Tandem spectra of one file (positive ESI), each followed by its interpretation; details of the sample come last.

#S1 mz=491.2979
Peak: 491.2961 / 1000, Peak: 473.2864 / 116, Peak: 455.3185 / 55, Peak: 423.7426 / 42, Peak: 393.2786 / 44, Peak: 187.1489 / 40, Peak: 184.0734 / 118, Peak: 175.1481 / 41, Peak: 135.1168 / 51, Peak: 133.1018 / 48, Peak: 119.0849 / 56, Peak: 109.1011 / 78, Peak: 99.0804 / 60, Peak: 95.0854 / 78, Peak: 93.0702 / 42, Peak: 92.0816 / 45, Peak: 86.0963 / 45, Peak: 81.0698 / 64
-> Low-mass fragments fit 135.1168 C10H15+, 109.1011 C8H13+, 99.0804 C6H11O+, 95.0854 C7H11+, 93.0702 C7H9+, 86.0963 C5H12N+, 81.0698 C6H9+. Eluted at 13.6 min.

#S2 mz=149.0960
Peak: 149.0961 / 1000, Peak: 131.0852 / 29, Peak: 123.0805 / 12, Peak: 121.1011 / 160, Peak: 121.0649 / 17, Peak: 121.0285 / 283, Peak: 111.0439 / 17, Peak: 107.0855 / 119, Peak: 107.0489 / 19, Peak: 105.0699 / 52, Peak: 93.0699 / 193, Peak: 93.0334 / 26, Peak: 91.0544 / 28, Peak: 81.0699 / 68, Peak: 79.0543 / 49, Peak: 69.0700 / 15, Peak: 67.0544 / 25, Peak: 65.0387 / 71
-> The ion is C10H13O+. Confidence 1.00. Eluted at 13.7 min.
Peak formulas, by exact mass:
- 65.0387 C5H5+
- 67.0544 C5H7+
- 69.0700 C5H9+
- 79.0543 C6H7+
- 81.0699 C6H9+
- 91.0544 C7H7+
- 93.0334 C6H5O+
- 93.0699 C7H9+
- 105.0699 C8H9+
- 107.0489 C7H7O+
- 107.0855 C8H11+
- 121.0649 C8H9O+
- 121.1011 C9H13+
- 123.0805 C8H11O+
- 131.0852 C10H11+
- 149.0961 C10H13O+ precursor

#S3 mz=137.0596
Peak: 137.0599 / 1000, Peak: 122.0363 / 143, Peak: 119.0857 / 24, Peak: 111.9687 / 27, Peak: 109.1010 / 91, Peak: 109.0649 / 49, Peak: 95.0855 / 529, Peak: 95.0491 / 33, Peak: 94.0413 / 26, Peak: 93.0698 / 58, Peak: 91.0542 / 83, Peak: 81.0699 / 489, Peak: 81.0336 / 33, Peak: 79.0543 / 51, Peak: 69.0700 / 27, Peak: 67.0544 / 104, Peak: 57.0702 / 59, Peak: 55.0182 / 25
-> The ion is C8H9O2+. Confidence 1.00. Eluted at 13.6 min.
Peak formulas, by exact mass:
- 55.0182 C3H3O+
- 67.0544 C5H7+
- 79.0543 C6H7+
- 81.0336 C5H5O+
- 81.0699 C6H9+
- 91.0542 C7H7+
- 93.0698 C7H9+
- 95.0491 C6H7O+
- 109.0649 C7H9O+
- 122.0363 C7H6O2+•
- 137.0599 C8H9O2+ precursor

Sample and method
Source: Homo sapiens
Method: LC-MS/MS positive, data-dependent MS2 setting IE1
Material: stool
Treatment: vegan diet
Extract: lyophilized
Dataset: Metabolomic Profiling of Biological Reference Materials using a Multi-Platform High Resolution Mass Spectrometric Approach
Keywords: Metabolomics, Biofluid
